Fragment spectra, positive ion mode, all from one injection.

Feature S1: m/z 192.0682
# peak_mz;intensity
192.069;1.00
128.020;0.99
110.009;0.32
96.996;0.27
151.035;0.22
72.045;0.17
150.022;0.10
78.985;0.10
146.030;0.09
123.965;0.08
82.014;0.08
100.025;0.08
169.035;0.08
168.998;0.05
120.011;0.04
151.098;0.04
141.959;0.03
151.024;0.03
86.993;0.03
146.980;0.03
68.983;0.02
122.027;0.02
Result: Losses from the precursor: C3H6 to 150.022. Fragments with one fitting formula: 72.045 C3H6NO+. RT 925 s.

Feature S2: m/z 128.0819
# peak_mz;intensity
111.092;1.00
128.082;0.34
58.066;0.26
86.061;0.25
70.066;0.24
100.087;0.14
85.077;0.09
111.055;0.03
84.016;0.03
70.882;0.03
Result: Tentative composition C5H10N3O+. RT 922 s.

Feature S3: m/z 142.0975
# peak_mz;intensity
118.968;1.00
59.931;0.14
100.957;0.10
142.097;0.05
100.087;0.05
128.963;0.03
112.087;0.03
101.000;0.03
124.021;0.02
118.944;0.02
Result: Ion formula C6H12N3O+; adduct and structure open. Another ion of the same compound would help confirm this. Much of the strong signal is not assigned to this ion. RT 942 s.

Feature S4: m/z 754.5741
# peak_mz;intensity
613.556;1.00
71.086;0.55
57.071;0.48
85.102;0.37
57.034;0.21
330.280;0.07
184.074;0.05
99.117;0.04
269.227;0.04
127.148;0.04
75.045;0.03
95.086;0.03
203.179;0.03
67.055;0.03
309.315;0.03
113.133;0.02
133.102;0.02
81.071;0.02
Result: Tentative composition C43H81NO7P+. Class: Glycerophospholipids. RT 934 s.
Peak formulas, by exact mass: 613.556 = C41H73O3+ | 330.280 = C22H36NO+ | 184.074 = C5H15NO4P+ | 99.117 = C7H15+ | 85.102 = C6H13+ | 71.086 = C5H11+ | 57.071 = C4H9+ | 57.034 = C3H5O+

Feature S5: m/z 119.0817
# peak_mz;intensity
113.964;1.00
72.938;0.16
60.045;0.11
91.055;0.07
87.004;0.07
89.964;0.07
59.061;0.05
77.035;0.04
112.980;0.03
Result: Tentative composition C4H11N2O2+. Another ion of the same compound would help confirm this. Much of the strong signal is not assigned to this ion. RT 934 s.

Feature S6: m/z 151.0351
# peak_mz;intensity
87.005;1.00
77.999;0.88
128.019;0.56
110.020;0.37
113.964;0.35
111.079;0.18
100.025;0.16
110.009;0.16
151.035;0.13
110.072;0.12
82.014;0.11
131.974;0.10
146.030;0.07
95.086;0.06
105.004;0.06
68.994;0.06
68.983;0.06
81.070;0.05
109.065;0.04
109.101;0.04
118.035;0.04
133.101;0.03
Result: Not annotated. RT 928 s.

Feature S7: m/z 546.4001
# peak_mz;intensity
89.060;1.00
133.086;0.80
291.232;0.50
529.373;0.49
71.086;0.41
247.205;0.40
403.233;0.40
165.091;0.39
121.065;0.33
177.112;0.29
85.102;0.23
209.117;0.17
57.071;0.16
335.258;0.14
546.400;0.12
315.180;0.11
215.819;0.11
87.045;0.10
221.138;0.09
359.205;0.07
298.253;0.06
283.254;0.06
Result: Tentatively CCCCCCCCCc1ccc(OCCOCCOCCOCCOCCOCCOCCO)cc1 (C29H52O8, [M+NH4]+). RT 940 s.
Peak formulas, by exact mass: 546.400 = C29H56NO8+ (precursor) | 403.233 = C20H35O8+ | 291.232 = C19H31O2+ | 209.117 = C12H17O3+ | 165.091 = C10H13O2+ | 121.065 = C8H9O+ | 87.045 = C4H7O2+ | 85.102 = C6H13+ | 71.086 = C5H11+ | 57.071 = C4H9+
Candidates for C29H52O8 [M+NH4]+, with the chance of each: 0.54 CCCCCCCCCc1ccc(OCCOCCOCCOCCOCCOCCOCCO)cc1 | 0.09 CCCCCCC(C)(C)c1ccc(OCCOCCOCCOCCOCCOCCOCCO)cc1 | 0.04 CCC(C)CCC(CC)c1ccc(OCCOCCOCCOCCOCCOCCOCCO)cc1 | 0.33 other

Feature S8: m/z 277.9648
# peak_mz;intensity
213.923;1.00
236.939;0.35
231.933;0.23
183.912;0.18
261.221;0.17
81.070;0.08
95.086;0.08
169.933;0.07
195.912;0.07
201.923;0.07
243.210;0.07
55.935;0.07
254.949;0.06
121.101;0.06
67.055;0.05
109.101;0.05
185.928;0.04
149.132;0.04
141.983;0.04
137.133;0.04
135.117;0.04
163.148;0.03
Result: Reads as inorganic or metal-containing ion. RT 935 s.

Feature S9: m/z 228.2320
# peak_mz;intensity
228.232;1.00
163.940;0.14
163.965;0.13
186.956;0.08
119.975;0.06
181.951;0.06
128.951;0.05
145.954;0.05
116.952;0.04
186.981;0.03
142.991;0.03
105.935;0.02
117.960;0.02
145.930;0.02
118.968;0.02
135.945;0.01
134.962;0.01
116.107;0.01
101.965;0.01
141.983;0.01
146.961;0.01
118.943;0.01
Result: Tentative composition C14H30NO+. The call may need more than this one scan. RT 944 s.

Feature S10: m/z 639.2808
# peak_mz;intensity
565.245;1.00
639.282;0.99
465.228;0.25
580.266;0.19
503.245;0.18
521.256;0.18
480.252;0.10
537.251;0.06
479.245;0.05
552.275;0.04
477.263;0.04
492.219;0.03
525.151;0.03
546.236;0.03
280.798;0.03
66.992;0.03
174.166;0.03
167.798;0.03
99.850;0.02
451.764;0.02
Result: Tentative composition C36H39N4O7+. RT 936 s.
Peak formulas, by exact mass: 639.282 = C36H39N4O7+ (precursor) | 565.245 = C33H33N4O5+ (C3H6O2 lost) | 537.251 = C32H33N4O4+ | 480.252 = C27H34N3O5+

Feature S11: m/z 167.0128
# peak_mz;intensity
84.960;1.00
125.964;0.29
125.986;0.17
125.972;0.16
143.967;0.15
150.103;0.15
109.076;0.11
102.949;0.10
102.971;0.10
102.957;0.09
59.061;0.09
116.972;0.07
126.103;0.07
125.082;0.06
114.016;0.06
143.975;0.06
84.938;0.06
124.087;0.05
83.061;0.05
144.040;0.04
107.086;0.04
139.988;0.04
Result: Reads as inorganic or metal-containing ion. RT 946 s.

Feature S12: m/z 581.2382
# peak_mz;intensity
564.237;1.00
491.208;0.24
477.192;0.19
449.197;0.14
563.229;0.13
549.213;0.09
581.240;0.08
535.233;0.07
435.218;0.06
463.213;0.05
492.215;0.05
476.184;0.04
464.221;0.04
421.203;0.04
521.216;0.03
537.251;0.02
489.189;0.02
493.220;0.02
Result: Losses from the precursor: H2O to 563.229, C5H8O4 to 449.197. RT 944 s.

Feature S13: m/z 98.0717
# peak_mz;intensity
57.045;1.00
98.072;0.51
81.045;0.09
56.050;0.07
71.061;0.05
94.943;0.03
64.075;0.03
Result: Fragments with one fitting formula: 81.045 C4H5N2+, 71.061 C3H7N2+, 57.045 C2H5N2+, 56.050 C3H6N+. RT 938 s.

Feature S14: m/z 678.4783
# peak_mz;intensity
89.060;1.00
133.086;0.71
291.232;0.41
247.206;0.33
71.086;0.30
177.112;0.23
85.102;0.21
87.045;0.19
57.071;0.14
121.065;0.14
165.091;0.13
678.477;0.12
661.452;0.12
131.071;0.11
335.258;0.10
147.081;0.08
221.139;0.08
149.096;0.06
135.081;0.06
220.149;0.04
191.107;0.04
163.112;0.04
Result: Tentatively CCCCCCCCCc1ccc(OCCOCCOCCOCCOCCOCCOCCOCCOCCOCCO)cc1 or a related isomer (C35H64O11, [M+NH4]+). RT 944 s.
Peak formulas, by exact mass: 678.477 = C35H68NO11+ (precursor) | 661.452 = C35H65O11+ (NH3 lost) | 335.258 = C21H35O3+ | 247.206 = C17H27O+ | 221.139 = C10H21O5+ | 191.107 = C12H15O2+ | 177.112 = C8H17O4+ | 165.091 = C10H13O2+ | 163.112 = C11H15O+ | 149.096 = C10H13O+ | 147.081 = C10H11O+ | 135.081 = C9H11O+ | 133.086 = C6H13O3+ | 131.071 = C6H11O3+ | 121.065 = C8H9O+ | 89.060 = C4H9O2+ | 87.045 = C4H7O2+ | 85.102 = C6H13+ | 71.086 = C5H11+ | 57.071 = C4H9+
Candidates for C35H64O11 [M+NH4]+, with the chance of each: 0.14 CCCCCCCCCc1ccc(OCCOCCOCCOCCOCCOCCOCCOCCOCCOCCO)cc1 | 0.14 CCCCCCC(C)(C)c1ccc(OCCOCCOCCOCCOCCOCCOCCOCCOCCOCCO)cc1 | 0.06 CC(C)CC(C)CC(C)c1ccc(OCCOCCOCCOCCOCCOCCOCCOCCOCCOCCO)cc1 | 0.66 other

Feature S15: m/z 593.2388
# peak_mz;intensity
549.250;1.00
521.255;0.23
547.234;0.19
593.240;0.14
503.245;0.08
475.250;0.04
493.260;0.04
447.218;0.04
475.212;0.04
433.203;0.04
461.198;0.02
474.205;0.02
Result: Tentative composition C34H33N4O6+. Another ion of the same compound would help confirm this. RT 942 s.
Peak formulas, by exact mass: 593.240 = C34H33N4O6+ (precursor) | 549.250 = C33H33N4O4+ (CO2 lost) | 547.234 = C33H31N4O4+ (CH2O2 lost) | 521.255 = C32H33N4O3+ (C2O3 lost) | 503.245 = C32H31N4O2+ (C2H2O4 lost) | 493.260 = C31H33N4O2+ (C3O4 lost) | 475.250 = C31H31N4O+

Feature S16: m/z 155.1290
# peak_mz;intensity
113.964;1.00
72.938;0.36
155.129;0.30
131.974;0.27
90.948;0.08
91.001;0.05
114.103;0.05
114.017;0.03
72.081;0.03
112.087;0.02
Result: Ion formula C7H15N4+; adduct and structure open. A better scan would help confirm this. Much of the strong signal is not assigned to this ion. RT 934 s.

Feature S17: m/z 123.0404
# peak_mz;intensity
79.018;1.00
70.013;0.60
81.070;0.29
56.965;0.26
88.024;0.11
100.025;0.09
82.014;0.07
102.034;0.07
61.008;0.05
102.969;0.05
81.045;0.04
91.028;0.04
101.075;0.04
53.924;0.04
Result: Reads as magnesium adduct ion (MgC4H7N2O+). RT 926 s.

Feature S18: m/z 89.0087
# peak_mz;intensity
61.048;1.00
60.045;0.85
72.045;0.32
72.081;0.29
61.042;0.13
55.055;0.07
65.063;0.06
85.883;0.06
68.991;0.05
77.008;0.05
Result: Unknown. RT 943 s.

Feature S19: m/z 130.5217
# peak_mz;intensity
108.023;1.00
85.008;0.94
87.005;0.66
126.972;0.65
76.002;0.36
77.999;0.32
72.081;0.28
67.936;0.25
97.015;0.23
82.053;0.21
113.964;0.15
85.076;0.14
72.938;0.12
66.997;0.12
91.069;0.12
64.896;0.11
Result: Not annotated. RT 922 s.

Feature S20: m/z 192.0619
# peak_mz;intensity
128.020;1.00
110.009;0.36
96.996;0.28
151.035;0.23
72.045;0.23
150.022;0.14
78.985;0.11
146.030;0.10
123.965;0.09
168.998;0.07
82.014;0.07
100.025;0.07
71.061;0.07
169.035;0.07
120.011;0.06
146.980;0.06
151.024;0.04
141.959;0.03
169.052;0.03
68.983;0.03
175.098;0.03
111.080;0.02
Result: Fragments with one fitting formula: 72.045 C3H6NO+. RT 937 s.

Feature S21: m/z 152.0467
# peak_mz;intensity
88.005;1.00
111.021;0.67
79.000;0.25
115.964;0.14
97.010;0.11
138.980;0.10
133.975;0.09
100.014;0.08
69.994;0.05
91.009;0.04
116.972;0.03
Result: Tentative composition C4H11NO3P+. Another ion of the same compound would help confirm this. Much of the strong signal is not assigned to this ion. RT 942 s.

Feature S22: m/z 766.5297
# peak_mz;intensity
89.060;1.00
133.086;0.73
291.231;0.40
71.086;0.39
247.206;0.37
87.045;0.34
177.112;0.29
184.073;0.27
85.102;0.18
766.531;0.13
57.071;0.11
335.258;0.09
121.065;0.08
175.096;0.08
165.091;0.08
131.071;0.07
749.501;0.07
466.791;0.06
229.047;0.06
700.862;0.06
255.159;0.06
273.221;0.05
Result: Tentatively CCCCCCCCCc1ccc(OCCOCCOCCOCCOCCOCCOCCOCCOCCOCCOCCOCCO)cc1 or a related isomer (C39H72O13, [M+NH4]+). RT 945 s.
Peak formulas, by exact mass: 766.531 = C39H76NO13+ (precursor) | 335.258 = C21H35O3+ | 184.073 = C9H12O4+• | 177.112 = C8H17O4+ | 175.096 = C8H15O4+ | 165.091 = C10H13O2+ | 133.086 = C6H13O3+ | 131.071 = C6H11O3+ | 121.065 = C8H9O+ | 89.060 = C4H9O2+ | 87.045 = C4H7O2+ | 85.102 = C6H13+ | 71.086 = C5H11+ | 57.071 = C4H9+
Candidates for C39H72O13 [M+NH4]+, with the chance of each: 0.26 CCCCCCCCCc1ccc(OCCOCCOCCOCCOCCOCCOCCOCCOCCOCCOCCOCCO)cc1 | 0.04 CCCCCCC(C)(C)c1ccc(OCCOCCOCCOCCOCCOCCOCCOCCOCCOCCOCCOCCO)cc1 | 0.70 other

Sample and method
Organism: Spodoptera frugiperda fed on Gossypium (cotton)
Acquired on: Q Exactive
Preparation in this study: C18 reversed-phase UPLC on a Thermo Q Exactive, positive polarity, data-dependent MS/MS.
Material: larval midgut content
Method: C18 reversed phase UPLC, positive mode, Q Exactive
Dataset: Massive Cotton pos gutcontent faeces
Accession: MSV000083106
